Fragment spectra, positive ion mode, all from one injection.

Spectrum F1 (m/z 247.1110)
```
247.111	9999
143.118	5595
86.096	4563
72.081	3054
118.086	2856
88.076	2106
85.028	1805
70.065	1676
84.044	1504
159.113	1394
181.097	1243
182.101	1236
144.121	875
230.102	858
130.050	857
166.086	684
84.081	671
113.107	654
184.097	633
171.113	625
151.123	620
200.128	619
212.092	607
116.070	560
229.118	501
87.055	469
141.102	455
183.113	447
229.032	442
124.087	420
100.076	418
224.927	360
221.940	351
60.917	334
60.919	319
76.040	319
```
Best ion formula, uncertain: C10H19N2O3S+. This scan alone may not settle the call. Confidence 0.81. Observed at 0.5 min.
Candidates for C10H18N2O3S [M+H]+, with the chance of each: Prolyl-Methionine, CSCCC(NC(=O)C1CCCN1)C(=O)O: 0.31 | not listed: 0.69
Assigned peaks: 70.065 C4H8N+ | 72.081 C4H10N+ | 76.040 C2H6NO2+ | 84.044 C4H6NO+ | 84.081 C5H10N+ | 85.028 C4H5O2+ | 86.096 C5H12N+ | 87.055 C3H7N2O+ | 88.076 C4H10NO+ | 100.076 C5H10NO+ | 113.107 C6H13N2+ | 116.070 C5H10NO2+ | 118.086 C5H12NO2+ | 130.050 C5H8NO3+ | 141.102 C7H13N2O+ | 143.118 C7H15N2O+ | 151.123 C9H15N2+ (loss of CH4O3S) | 159.113 C7H15N2O2+ (loss of C3H4OS) | 166.086 C9H12NO2+ (loss of CH7NOS) | 171.113 C8H15N2O2+ (loss of C2H4OS) | 181.097 C9H13N2O2+ (loss of CH6OS) | 183.113 C9H15N2O2+ (loss of CH4OS) | 184.097 C9H14NO3+ (loss of CH5NS) | 200.128 C10H18NO3+ (loss of HNS) | 247.111 C10H19N2O3S+ (precursor)

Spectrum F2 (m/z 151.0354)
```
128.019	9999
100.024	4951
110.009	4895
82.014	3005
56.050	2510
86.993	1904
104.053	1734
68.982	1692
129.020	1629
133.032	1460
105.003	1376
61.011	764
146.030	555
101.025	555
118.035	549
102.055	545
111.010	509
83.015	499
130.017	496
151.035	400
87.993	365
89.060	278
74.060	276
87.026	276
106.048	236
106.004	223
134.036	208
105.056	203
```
Probably not a sample metabolite as such: magnesium adduct ion, MgC5H7N2O2+. This scan alone may not settle the call. Confidence 0.77. Observed at 0.6 min.

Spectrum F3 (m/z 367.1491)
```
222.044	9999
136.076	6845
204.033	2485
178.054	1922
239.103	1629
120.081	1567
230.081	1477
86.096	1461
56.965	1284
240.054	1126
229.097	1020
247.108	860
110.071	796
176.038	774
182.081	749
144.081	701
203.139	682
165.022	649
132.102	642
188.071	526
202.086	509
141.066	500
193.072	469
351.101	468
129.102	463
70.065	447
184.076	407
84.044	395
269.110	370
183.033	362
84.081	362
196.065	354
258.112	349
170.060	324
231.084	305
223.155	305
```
Small ions: 144.081 C10H10N+, 141.066 C6H9N2O2+, 136.076 C8H10NO+, 132.102 C6H14NO2+, 120.081 C8H10N+, 110.071 C5H8N3+, 86.096 C5H12N+. Observed at 0.5 min.

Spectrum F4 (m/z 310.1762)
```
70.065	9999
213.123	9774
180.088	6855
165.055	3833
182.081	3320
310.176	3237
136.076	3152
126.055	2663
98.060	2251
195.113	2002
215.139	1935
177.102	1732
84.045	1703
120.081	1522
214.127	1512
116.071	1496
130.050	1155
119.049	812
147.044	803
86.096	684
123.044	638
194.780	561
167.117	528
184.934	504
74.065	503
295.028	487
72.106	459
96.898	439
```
Tentatively Pro-Pro-Pro, O=C(O)C1CCCN1C(=O)C1CCCN1C(=O)C1CCCN1 or a related isomer (C15H23N3O4, [M+H]+). Likely class: Polypeptides. Confidence 0.67. Observed at 0.6 min.
Candidates for C15H23N3O4 [M+H]+, with the chance of each: Pro-Pro-Pro, O=C(O)C1CCCN1C(=O)C1CCCN1C(=O)C1CCCN1: 0.67 | not listed: 0.33
Assigned peaks: 70.065 C4H8N+ | 84.045 C4H6NO+ | 86.096 C5H12N+ | 98.060 C5H8NO+ | 116.071 C5H10NO2+ | 119.049 C8H7O+ | 120.081 C8H10N+ | 123.044 C7H7O2+ | 126.055 C6H8NO2+ | 130.050 C5H8NO3+ | 136.076 C8H10NO+ | 147.044 C9H7O2+ | 165.055 C9H9O3+ | 167.117 C9H15N2O+ | 177.102 C10H13N2O+ | 182.081 C9H12NO3+ | 195.113 C10H15N2O2+ | 213.123 C10H17N2O3+ (loss of C5H7NO) | 215.139 C10H19N2O3+ (loss of C5H5NO) | 310.176 C15H24N3O4+ (precursor)

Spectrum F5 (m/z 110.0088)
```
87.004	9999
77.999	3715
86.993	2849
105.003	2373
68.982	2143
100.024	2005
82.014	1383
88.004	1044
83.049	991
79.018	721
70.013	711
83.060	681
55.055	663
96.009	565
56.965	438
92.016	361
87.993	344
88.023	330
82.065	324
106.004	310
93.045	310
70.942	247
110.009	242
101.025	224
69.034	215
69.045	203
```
Probably not a sample metabolite as such: magnesium adduct ion, MgC3H4NO2+. Confidence 0.94. Observed at 0.5 min.

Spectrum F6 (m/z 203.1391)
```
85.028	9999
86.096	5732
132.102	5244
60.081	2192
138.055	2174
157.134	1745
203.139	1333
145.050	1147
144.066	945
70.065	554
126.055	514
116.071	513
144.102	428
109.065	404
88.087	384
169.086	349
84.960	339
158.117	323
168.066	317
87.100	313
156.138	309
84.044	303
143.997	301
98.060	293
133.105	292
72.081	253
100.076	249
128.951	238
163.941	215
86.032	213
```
Tentatively Ala-Leu, CC(C)CC(NC(=O)C(C)N)C(=O)O or a related isomer (C9H18N2O3, [M+H]+). Likely class: Carboxylic acids and derivatives. Confidence 0.62. Observed at 0.5 min.
Candidates for C9H18N2O3 [M+H]+, with the chance of each: Ala-Leu, CC(C)CC(NC(=O)C(C)N)C(=O)O: 0.62 | Ala-Ile, CCC(C)C(NC(=O)C(C)N)C(=O)O: 0.05 | not listed: 0.33
Assigned peaks: 60.081 C3H10N+ | 70.065 C4H8N+ | 85.028 C4H5O2+ | 86.096 C5H12N+ | 109.065 C7H9O+ (loss of C2H10N2O2) | 116.071 C5H10NO2+ (loss of C4H9NO) | 126.055 C6H8NO2+ (loss of C3H11NO) | 132.102 C6H14NO2+ (loss of C3H5NO) | 144.066 C6H10NO3+ (loss of C3H9N) | 144.102 C7H14NO2+ (loss of C2H5NO) | 157.134 C8H17N2O+ (loss of CH2O2) | 203.139 C9H19N2O3+ (precursor)

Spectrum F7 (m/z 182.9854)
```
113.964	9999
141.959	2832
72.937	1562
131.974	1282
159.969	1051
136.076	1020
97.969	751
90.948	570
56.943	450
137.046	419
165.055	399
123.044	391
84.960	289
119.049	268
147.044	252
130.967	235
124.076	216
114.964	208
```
Likely inorganic or metal-containing ion. Confidence 0.80. Observed at 0.6 min.

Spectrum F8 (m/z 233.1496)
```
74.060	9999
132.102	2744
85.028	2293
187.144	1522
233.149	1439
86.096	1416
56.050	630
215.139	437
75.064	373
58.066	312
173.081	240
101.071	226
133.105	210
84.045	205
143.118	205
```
Likely formula C10H20N2O4 ([M+H]+, ion C10H21N2O4+). Likely class: Carboxylic acids and derivatives. Confidence 0.97. Observed at 0.6 min.
Candidates for C10H20N2O4 [M+H]+, with the chance of each: Threonylleucine, CC(C)CC(NC(=O)C(N)C(C)O)C(=O)O: 0.30 | Thr-Ile, CCC(C)C(NC(=O)C(N)C(C)O)C(=O)O: 0.10 | not listed: 0.60
Assigned peaks: 56.050 C3H6N+ | 74.060 C3H8NO+ | 85.028 C4H5O2+ | 86.096 C5H12N+ | 132.102 C6H14NO2+ | 187.144 C9H19N2O2+ (loss of CH2O2) | 215.139 C10H19N2O3+ (loss of H2O) | 233.149 C10H21N2O4+ (precursor)

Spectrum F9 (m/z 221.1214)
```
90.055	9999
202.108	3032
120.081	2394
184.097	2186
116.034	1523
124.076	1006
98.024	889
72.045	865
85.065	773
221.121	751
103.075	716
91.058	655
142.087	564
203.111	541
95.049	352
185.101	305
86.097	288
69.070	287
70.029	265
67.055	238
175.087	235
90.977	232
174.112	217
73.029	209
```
Likely pantothenic acid, CC(C)(CO)C(O)C(=O)NCCC(=O)O (C9H17NO5, [M+H]+). The selected precursor is its M+1 isotope peak. Confidence 0.81. Observed at 0.6 min.

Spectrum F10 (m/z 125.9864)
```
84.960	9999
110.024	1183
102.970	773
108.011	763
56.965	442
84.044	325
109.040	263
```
Probably not a sample metabolite as such: calcium adduct ion, CaC3H4NO2+. Confidence 0.65. Observed at 0.5 min.

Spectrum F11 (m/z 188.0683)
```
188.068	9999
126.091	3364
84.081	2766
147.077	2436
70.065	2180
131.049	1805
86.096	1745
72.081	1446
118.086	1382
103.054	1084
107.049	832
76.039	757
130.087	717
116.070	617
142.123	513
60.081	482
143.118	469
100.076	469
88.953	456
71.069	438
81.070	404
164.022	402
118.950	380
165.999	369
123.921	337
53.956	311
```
Best ion formula, uncertain: C9H11NNaO2+. May be an in-source fragment. Observed at 0.5 min.

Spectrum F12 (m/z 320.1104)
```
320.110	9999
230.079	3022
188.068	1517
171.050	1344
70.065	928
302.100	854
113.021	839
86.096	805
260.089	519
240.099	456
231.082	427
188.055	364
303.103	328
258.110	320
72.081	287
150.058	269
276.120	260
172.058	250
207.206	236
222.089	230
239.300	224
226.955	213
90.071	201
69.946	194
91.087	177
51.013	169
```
[M+Na]+ of C14H19NO6; best candidate, uncertain: O=C(O)C(Cc1ccccc1)NCC(=O)C(O)C(O)CO. Likely class: Carboxylic acids and derivatives. Confidence 0.66. Observed at 0.6 min.
Candidates for C14H19NO6 [M+Na]+, with the chance of each: O=C(O)C(Cc1ccccc1)NCC(=O)C(O)C(O)CO: 0.66 | O=C(O)C(Cc1ccccc1)NC1OC(CO)C(O)C1O: 0.03 | O=C(O)C(Cc1ccccc1)NCC1(O)OCC(O)C1O: 0.03 | not listed: 0.28
Assigned peaks: 70.065 C4H8N+ | 72.081 C4H10N+ | 86.096 C5H12N+ | 113.021 C3H6NaO3+ | 172.058 C5H11NNaO4+ | 188.055 C7H10NO5+ | 188.068 C9H11NNaO2+ | 230.079 C11H13NNaO3+ (loss of C3H6O3) | 240.099 C13H15NNaO2+ (loss of CH4O4) | 258.110 C13H17NNaO3+ (loss of CH2O3) | 260.089 C12H15NNaO4+ (loss of C2H4O2) | 276.120 C13H19NNaO4+ (loss of CO2) | 302.100 C14H17NNaO5+ (loss of H2O) | 320.110 C14H19NNaO6+ (precursor)

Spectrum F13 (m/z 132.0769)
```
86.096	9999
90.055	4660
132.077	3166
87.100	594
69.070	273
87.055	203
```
The ion is C4H10N3O2+. Some main peaks are unassigned, so the spectrum may be mixed. Observed at 0.5 min.

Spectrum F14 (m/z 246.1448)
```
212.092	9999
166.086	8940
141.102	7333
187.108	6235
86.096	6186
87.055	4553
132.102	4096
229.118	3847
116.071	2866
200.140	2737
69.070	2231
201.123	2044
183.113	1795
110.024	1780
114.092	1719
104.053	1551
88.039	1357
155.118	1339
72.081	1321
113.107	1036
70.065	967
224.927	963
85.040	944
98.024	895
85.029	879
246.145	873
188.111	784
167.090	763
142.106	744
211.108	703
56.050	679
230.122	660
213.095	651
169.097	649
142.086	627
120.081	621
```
The ion is C10H20N3O4+. Likely class: Carboxylic acids and derivatives. Confidence 1.00. Observed at 0.6 min.
Assigned peaks: 56.050 C3H6N+ | 69.070 C5H9+ | 70.065 C4H8N+ | 72.081 C4H10N+ | 85.029 C4H5O2+ | 85.040 C3H5N2O+ | 86.096 C5H12N+ | 87.055 C3H7N2O+ | 88.039 C3H6NO2+ | 98.024 C4H4NO2+ | 110.024 C5H4NO2+ | 113.107 C6H13N2+ | 114.092 C6H12NO+ | 116.071 C5H10NO2+ | 120.081 C8H10N+ | 132.102 C6H14NO2+ | 141.102 C7H13N2O+ | 142.086 C7H12NO2+ | 155.118 C8H15N2O+ (loss of C2H5NO3) | 166.086 C9H12NO2+ (loss of CH8N2O2) | 169.097 C8H13N2O2+ (loss of C2H7NO2) | 183.113 C9H15N2O2+ (loss of CH5NO2) | 187.108 C8H15N2O3+ (loss of C2H5NO) | 200.140 C9H18N3O2+ (loss of CH2O2) | 201.123 C9H17N2O3+ (loss of CH3NO) | 211.108 C10H15N2O3+ (loss of H2O + NH3) | 229.118 C10H17N2O4+ (loss of NH3) | 246.145 C10H20N3O4+ (precursor)

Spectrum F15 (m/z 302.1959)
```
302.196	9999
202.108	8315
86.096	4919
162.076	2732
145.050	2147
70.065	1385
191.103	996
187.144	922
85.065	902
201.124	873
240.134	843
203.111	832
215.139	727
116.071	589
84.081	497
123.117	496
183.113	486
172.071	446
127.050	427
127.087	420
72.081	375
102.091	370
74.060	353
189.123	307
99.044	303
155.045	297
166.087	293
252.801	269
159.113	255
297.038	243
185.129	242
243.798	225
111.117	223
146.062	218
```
Best ion formula, uncertain: C15H28NO5+. Confidence 0.61. Observed at 0.6 min.
Candidates for C15H27NO5 [M+H]+, with the chance of each: CC1(C)CC(O)CC(C)(C)N1CCOC(=O)CCC(=O)O: 0.20 | CC1(C)CC(O)CC(C)(C)N1C(CCCC(=O)O)C(=O)O (in silico): 0.09 | CC1(C)CC(O)CC(C)(C)N1CCOC(=O)CCOC=O: 0.04 | not listed: 0.67
Assigned peaks: 70.065 C4H8N+ | 72.081 C4H10N+ | 74.060 C3H8NO+ | 84.081 C5H10N+ | 85.065 C5H9O+ | 86.096 C5H12N+ | 102.091 C5H12NO+ | 116.071 C5H10NO2+ | 123.117 C9H15+ | 145.050 C6H9O4+ | 162.076 C6H12NO4+ | 202.108 C9H16NO4+ | 302.196 C15H28NO5+ (precursor)

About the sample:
Organism: Mus sp.
MS platform: Q Exactive
This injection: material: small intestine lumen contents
Title: Mice GI lumen contents
